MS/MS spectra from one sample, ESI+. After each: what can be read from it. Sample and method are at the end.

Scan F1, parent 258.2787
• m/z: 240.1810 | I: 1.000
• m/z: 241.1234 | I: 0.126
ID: Best ion formula, uncertain: C16H36NO+. Some main peaks are unassigned, so the spectrum may be mixed. Elutes at 7.2 min.

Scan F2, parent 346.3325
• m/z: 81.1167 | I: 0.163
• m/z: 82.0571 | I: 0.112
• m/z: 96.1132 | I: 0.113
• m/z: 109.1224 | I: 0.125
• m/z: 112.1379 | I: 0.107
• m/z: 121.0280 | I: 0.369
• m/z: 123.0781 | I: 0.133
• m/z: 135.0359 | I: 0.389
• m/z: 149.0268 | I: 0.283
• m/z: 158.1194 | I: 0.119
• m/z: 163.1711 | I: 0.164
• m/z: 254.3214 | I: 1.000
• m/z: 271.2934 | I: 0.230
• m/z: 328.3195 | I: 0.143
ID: Unassigned. Elutes at 6.4 min.

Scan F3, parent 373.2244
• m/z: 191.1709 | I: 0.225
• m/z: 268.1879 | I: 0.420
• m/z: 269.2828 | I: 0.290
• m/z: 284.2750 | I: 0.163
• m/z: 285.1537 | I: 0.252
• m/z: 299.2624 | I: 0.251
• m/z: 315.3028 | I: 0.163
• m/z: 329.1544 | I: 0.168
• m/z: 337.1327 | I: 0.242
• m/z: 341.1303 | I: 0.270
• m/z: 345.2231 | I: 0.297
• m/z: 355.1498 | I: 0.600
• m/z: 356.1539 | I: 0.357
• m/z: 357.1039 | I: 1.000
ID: Not annotated. Elutes at 6.2 min.

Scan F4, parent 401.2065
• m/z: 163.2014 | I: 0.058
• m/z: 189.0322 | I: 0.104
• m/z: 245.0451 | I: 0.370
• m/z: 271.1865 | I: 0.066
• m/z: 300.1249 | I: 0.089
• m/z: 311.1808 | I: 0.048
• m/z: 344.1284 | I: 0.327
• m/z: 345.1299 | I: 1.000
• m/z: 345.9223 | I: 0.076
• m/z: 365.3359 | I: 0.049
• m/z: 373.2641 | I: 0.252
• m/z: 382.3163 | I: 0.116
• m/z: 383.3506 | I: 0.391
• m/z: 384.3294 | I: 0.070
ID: Best ion formula, uncertain: C22H29N2O5+. Some main peaks are unassigned, so the spectrum may be mixed. Elutes at 5.3 min.

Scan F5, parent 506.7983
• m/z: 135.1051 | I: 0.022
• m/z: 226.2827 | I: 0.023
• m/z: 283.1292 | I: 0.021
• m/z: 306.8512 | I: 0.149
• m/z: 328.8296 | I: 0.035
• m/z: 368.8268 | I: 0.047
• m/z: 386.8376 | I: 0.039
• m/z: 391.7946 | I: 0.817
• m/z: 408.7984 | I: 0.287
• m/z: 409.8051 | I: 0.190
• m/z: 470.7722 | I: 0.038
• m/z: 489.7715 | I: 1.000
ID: Likely inorganic or metal-containing ion. (p = 0.80). Elutes at 0.2 min.

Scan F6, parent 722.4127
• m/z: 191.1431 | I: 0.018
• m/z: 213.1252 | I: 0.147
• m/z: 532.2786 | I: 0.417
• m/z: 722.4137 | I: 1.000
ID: Tentatively Antioxidant TH-1790, Cc1cc(C(C)(C)C)c(O)c(C)c1Cn1c(=O)n(Cc2c(C)cc(C(C)(C)C)c(O)c2C)c(=O)n(Cc2c(C)cc(C(C)(C)C)c(O)c2C)c1=O (C42H57N3O6, [M+Na]+). Class: Benzene and substituted derivatives. (p = 0.57). Elutes at 10.5 min.
Fragment ions: 722.4137 precursor; 213.1252 C13H18NaO+; 191.1431 C13H19O+
Candidates for C42H57N3O6 [M+Na]+, with the chance of each: Antioxidant TH-1790, Cc1cc(C(C)(C)C)c(O)c(C)c1Cn1c(=O)n(Cc2c(C)cc(C(C)(C)C)c(O)c2C)c(=O)n(Cc2c(C)cc(C(C)(C)C)c(O)c2C)c1=O (0.57); CCc1cc(Cn2c(=O)n(Cc3cc(CC)c(O)c(C(C)(C)C)c3)c(=O)n(Cc3cc(CC)c(O)c(C(C)(C)C)c3)c2=O)cc(C(C)(C)C)c1O (0.04); CC(C)c1cc(Cn2c(=O)n(Cc3cc(C(C)C)c(O)c(C(C)C)c3)c(=O)n(Cc3cc(C(C)C)c(O)c(C(C)C)c3)c2=O)cc(C(C)C)c1O (0.04); other (0.35)

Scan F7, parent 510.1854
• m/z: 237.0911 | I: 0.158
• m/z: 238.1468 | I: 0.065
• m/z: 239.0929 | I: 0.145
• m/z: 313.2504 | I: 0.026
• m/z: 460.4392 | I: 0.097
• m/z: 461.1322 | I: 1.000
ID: Tentative formulas, best first: C22H34NNaO9P+ (80% of fragment height). Elutes at 12.1 min.

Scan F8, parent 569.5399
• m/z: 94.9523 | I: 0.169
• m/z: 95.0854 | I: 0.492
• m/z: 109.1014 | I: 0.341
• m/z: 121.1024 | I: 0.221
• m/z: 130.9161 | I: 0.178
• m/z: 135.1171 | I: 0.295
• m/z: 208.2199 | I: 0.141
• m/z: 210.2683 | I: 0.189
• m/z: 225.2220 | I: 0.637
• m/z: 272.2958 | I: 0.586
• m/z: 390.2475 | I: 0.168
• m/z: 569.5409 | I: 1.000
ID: Low-mass fragments fit 135.1171 C10H15+, 109.1014 C8H13+, 95.0854 C7H11+. Tentative formulas, best first: C38H69N2O+ (57% of fragment height). Elutes at 15.5 min.

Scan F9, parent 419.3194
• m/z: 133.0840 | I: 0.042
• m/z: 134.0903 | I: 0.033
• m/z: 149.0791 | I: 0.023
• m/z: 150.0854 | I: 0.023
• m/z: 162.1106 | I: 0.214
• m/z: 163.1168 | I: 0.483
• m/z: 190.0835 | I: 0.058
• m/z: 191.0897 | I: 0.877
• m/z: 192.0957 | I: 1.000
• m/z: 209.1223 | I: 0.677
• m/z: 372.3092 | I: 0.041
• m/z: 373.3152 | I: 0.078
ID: Tentative formulas, best first: C24H43N4S+ (51% of fragment height). Elutes at 5.6 min.

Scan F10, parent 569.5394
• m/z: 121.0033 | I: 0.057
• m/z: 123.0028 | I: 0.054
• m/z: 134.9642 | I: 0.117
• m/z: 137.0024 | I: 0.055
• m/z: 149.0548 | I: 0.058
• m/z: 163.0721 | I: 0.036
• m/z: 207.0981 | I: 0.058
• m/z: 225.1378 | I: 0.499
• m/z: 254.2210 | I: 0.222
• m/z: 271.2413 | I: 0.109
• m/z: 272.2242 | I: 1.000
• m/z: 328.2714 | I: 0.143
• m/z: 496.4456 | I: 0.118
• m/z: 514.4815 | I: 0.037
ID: Tentative formulas, best first: C38H69N2O+ (33% of fragment height). Elutes at 16.1 min.

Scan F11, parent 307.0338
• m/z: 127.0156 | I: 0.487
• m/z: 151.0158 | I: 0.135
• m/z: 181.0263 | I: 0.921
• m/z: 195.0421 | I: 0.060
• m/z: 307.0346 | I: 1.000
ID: Best ion formula, uncertain: C7H17O9P2+. Another ion of the same compound would help confirm this. (p = 0.71). Elutes at 2.2 min.
Fragment ions: 307.0346 precursor; 195.0421 C6H12O5P+ (CH5O4P lost); 181.0263 C5H10O5P+ (C2H7O4P lost); 151.0158 C4H8O4P+ (C3H9O5P lost); 127.0156 C2H8O4P+ (C5H9O5P lost)

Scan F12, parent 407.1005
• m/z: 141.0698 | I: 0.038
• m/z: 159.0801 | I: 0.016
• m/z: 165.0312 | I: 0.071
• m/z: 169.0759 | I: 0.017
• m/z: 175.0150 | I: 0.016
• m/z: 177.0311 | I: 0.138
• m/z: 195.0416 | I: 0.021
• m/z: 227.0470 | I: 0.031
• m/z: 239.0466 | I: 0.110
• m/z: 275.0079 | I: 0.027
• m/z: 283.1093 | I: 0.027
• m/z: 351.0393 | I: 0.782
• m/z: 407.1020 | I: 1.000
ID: Best ion formula, uncertain: C16H25O8P2+. (p = 0.61). Elutes at 4.5 min.
Fragment ions: 407.1020 precursor; 351.0393 C12H17O8P2+ (C4H8 lost); 239.0466 C11H12O4P+ (C5H13O4P lost); 177.0311 C6H10O4P+; 165.0312 C5H10O4P+; 141.0698 C11H9+
Candidates for C16H24O8P2 [M+H]+, with the chance of each: COP1(=O)OCC2(CO1)COP(=O)(Oc1ccc(C(C)(C)C)cc1)OC2 (in silico) (0.14); other (0.86)

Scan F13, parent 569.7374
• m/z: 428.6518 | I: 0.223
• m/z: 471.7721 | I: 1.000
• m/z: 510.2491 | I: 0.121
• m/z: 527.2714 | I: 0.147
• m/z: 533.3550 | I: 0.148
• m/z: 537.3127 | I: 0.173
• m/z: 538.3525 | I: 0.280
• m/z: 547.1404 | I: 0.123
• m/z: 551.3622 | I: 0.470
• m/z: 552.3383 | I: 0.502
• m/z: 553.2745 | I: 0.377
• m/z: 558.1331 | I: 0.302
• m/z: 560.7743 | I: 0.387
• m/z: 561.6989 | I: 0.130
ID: Likely inorganic or metal-containing ion. This scan alone may not settle the call. (p = 0.78). Elutes at 2.3 min.

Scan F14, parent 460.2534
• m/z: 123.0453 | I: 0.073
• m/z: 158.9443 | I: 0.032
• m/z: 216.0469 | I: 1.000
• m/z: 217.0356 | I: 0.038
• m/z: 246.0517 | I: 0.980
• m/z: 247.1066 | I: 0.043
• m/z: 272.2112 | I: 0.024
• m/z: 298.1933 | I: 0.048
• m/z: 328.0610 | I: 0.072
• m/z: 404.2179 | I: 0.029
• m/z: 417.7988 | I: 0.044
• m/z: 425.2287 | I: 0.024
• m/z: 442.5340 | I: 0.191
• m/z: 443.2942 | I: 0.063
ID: Best ion formula, uncertain: C22H38NO9+. This scan alone may not settle the call. (p = 0.85). Elutes at 3.2 min.
Fragment ions: 246.0517 C13H10O5+•

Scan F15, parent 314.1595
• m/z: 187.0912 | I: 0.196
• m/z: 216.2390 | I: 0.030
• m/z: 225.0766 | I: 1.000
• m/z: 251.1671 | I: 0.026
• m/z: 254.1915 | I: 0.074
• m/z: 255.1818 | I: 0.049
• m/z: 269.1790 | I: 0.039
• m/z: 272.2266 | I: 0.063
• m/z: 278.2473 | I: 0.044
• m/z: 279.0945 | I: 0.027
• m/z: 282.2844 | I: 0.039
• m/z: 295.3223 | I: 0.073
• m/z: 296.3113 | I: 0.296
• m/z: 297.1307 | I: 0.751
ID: Best ion formula, uncertain: C15H24NO6+. Elutes at 3.7 min.

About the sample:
Organism: Homo sapiens
MS platform: LTQ Velos ETD
Material: cerebrospinal fluid
Method: lipidomics LC-MS/MS positive mode
Clinical group: undiagnosed disease patient or family member
Dataset: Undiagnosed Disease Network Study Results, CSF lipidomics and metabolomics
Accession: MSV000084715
